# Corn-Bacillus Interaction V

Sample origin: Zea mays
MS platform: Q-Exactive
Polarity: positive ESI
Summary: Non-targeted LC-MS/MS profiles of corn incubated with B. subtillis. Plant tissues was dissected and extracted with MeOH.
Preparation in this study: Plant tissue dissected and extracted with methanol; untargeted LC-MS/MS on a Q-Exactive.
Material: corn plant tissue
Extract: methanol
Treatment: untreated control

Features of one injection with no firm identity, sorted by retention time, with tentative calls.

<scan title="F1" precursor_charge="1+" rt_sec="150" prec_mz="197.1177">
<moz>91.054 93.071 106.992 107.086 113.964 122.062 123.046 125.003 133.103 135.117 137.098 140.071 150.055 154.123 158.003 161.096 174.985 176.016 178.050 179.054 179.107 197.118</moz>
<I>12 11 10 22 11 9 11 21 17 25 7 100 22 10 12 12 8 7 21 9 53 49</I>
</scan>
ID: Composition C11H17O3+; not identified further. Some main peaks are unassigned, so the spectrum may be mixed.

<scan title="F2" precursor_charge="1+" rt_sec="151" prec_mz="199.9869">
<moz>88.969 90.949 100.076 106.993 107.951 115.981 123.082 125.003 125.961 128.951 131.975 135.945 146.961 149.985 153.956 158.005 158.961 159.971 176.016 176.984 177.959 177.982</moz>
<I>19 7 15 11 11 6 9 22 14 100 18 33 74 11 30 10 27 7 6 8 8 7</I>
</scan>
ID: Reads as inorganic or metal-containing ion.

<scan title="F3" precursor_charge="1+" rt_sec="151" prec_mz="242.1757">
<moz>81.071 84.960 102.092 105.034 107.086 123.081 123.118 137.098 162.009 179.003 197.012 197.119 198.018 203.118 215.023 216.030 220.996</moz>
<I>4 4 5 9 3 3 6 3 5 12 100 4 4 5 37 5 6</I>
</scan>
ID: Ion formula probably C13H24NO3+. Some main peaks are unassigned, so the spectrum may be mixed.

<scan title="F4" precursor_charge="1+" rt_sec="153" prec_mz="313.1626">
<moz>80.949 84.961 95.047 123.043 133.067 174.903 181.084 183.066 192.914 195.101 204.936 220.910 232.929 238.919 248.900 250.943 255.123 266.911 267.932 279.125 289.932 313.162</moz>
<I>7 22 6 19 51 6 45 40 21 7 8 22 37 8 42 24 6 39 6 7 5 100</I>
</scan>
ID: Ion formula probably C14H26NaO6+. This scan alone may not settle the call. Some main peaks are unassigned, so the spectrum may be mixed.

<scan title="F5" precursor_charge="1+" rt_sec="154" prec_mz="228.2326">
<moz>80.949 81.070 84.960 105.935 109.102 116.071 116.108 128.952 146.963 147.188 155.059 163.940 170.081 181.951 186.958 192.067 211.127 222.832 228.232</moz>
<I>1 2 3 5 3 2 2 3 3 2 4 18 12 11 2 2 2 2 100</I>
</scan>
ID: Ion formula probably C14H30NO+.

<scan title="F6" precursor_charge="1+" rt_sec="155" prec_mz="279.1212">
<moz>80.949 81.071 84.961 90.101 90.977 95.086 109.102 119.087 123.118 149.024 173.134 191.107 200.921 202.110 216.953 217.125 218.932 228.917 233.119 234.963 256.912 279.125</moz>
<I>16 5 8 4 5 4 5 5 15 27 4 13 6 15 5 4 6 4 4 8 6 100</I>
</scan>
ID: Ion formula probably C15H19O5+. This scan alone may not settle the call.

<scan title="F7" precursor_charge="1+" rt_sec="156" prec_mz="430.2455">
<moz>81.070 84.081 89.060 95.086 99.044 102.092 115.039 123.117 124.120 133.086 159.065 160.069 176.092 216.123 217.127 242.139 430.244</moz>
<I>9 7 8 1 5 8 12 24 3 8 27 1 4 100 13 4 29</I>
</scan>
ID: [M+H]+ of C21H35NO8, probably COC(=O)CCC(=O)OCCN1C(C)(C)CC(OC(=O)CCC(=O)OC)CC1(C)C. Class: Carboxylic acids and derivatives.
Peak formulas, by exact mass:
  81.070 C6H9+
  84.081 C5H10N+ tetrahydropyridinium (piperidine type)
  89.060 C4H9O2+ (*CCC(=O)OC)
  99.044 C5H7O2+
  102.092 C5H12NO+
  115.039 C5H7O3+ (*C(=O)CCC(=O)OC)
  123.117 C9H15+
  133.086 C6H13O3+
  159.065 C7H11O4+ (*CCOC(=O)CCC(=O)OC)
  176.092 C7H14NO4+
  216.123 C10H18NO4+
  242.139 C12H20NO4+ (C9H16O4 lost)
  430.244 C21H36NO8+ (precursor)
Structure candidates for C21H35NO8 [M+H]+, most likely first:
  COC(=O)CCC(=O)OCCN1C(C)(C)CC(OC(=O)CCC(=O)OC)CC1(C)C 0.78
  not listed 0.22

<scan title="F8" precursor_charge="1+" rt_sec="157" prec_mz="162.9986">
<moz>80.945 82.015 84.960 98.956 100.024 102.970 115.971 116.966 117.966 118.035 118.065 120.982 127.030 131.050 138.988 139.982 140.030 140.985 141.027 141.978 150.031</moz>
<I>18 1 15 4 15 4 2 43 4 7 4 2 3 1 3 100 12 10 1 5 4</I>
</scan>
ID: Reads as inorganic or metal-containing ion.

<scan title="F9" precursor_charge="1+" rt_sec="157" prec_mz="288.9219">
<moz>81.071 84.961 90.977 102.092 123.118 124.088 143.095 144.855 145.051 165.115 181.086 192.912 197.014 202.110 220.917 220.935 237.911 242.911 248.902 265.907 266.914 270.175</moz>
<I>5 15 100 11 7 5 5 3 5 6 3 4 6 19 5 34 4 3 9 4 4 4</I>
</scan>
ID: Reads as inorganic or metal-containing ion. This scan alone may not settle the call.

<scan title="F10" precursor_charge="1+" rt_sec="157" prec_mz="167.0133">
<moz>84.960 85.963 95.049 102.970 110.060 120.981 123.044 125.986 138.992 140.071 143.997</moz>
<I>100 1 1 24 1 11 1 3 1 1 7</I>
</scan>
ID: Reads as inorganic or metal-containing ion.

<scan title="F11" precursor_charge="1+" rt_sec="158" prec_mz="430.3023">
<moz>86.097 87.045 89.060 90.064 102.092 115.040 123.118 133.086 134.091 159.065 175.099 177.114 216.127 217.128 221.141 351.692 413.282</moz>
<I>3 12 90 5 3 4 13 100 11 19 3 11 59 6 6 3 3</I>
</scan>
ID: Ion formula probably C19H44NO9+.
Peak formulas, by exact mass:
  87.045 C4H7O2+
  89.060 C4H9O2+
  133.086 C6H13O3+
  159.065 C7H11O4+
  177.114 C11H15NO+•

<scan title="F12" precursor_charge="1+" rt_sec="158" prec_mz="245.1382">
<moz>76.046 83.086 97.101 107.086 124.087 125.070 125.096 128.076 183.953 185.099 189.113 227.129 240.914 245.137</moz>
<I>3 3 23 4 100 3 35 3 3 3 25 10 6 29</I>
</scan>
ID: Composition C12H21O5+; not identified further. This scan alone may not settle the call.

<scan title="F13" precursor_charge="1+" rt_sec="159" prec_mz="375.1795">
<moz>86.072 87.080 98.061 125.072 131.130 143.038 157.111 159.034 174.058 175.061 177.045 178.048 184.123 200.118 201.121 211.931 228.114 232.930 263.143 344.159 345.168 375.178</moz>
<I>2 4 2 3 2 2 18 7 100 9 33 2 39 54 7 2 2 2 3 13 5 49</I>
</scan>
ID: Ion formula probably C17H23N6O4+.

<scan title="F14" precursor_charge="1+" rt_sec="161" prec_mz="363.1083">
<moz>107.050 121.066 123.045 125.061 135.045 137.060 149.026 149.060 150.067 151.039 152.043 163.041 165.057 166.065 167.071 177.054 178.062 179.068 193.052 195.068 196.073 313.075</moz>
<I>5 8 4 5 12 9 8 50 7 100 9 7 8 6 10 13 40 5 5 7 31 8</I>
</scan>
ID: Likely formula C18H18O8 ([M+H]+, ion C18H19O8+).
Peak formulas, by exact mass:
  107.050 C7H7O+
  123.045 C7H7O2+
  125.061 C7H9O2+
  135.045 C8H7O2+
  137.060 C8H9O2+
  149.060 C9H9O2+
  151.039 C8H7O3+
  167.071 C9H11O3+ (C9H8O5 lost)
  177.054 C10H9O3+ (C8H10O5 lost)
  178.062 C10H10O3+•
  196.073 C10H12O4+•
Structure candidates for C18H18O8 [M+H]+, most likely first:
  COc1cc(C(=O)C(CO)Oc2ccc(C(=O)O)cc2OC)ccc1O (in silico) 0.18
  not listed 0.82

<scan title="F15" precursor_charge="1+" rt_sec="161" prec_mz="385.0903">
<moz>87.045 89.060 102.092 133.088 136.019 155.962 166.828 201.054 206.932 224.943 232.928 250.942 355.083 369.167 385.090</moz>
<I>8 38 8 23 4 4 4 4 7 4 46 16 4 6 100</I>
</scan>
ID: Composition C18H18NaO8+; not identified further. Another ion of the same compound would help confirm this.

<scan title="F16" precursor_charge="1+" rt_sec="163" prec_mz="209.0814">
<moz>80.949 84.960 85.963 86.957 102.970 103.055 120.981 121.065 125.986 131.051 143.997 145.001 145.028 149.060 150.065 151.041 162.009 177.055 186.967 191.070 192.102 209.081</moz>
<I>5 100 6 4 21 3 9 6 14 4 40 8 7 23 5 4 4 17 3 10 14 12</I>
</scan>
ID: Composition C11H13O4+; not identified further. This scan alone may not settle the call. Some main peaks are unassigned, so the spectrum may be mixed.

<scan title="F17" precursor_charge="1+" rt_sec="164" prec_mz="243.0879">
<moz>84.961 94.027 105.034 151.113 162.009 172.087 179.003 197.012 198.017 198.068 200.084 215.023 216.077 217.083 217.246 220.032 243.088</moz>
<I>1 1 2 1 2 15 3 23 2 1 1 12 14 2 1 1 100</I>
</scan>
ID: [M+H]+ of C12H10N4O2, probably lumichrome, Cc1cc2nc3[nH]c(=O)[nH]c(=O)c3nc2cc1C.

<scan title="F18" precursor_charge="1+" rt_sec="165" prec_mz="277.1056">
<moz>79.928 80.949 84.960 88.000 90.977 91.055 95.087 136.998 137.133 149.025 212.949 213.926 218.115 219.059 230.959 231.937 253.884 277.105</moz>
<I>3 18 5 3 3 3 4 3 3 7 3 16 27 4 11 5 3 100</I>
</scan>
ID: Ion formula probably C13H18NaO5+. Another ion of the same compound would help confirm this.

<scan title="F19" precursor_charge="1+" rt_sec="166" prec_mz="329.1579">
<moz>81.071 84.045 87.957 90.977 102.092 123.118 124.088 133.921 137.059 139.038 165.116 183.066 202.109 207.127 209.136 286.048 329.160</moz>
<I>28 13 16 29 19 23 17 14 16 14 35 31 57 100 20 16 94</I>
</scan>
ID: Fragments with one fitting formula: 123.118 C9H15+, 102.092 C5H12NO+, 84.045 C4H6NO+, 81.071 C6H9+. No confident formula. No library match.

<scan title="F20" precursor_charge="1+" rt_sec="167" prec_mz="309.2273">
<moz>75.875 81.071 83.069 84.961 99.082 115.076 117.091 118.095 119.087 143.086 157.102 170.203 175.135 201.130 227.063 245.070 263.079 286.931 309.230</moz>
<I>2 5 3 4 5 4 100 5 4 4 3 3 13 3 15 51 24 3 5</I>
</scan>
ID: Composition C15H33O6+; not identified further. This scan alone may not settle the call.

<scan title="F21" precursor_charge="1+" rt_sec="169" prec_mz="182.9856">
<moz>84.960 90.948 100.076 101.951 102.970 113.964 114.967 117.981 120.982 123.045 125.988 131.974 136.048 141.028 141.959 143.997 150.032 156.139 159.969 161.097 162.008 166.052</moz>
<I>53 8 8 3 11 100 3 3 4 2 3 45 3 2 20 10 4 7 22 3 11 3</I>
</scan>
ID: Reads as inorganic or metal-containing ion.

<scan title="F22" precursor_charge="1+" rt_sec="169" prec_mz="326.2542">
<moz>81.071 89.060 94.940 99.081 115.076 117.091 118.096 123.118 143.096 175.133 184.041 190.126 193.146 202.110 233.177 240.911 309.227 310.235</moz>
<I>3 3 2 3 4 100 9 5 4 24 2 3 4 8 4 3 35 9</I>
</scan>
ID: Tentatively PPG (5), CC(O)COC(C)COC(C)COC(C)COC(C)CO or a related isomer (C15H32O6, [M+NH4]+). Class: Organooxygen compounds.
Peak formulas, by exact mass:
  117.091 C6H13O2+
  123.118 C9H15+
  175.133 C9H19O3+ (C6H17NO3 lost)
  309.227 C15H33O6+ (NH3 lost)
Structure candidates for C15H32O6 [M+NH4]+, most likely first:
  PPG (5), CC(O)COC(C)COC(C)COC(C)COC(C)CO 0.33
  OCCCOCCCOCCCOCCCOCCCO 0.22
  CC(O)COCC(C)OCC(C)OCC(C)OCC(C)O (in silico) 0.06
  CC(O)COC(C)COCC(C)OCC(C)OCC(C)O 0.04
  CC(O)COCC(C)OC(C)COCC(C)OC(C)CO 0.03
  not listed 0.32
